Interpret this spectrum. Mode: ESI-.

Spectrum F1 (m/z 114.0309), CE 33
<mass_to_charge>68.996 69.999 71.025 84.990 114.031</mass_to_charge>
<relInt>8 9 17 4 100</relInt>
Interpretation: C3H4N3O2-; most likely C3H5N3O2 as [M-H]-. No structure assigned. Elutes at 253 s.

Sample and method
Acquired on: Thermo Orbitrap Exploris 120
This injection: run type: pooled QC; material: Colon; chromatography: HILIC; ACQUITY UPLC BEH Amide (150 x 2.1 mm, 1.7 μm)
Project: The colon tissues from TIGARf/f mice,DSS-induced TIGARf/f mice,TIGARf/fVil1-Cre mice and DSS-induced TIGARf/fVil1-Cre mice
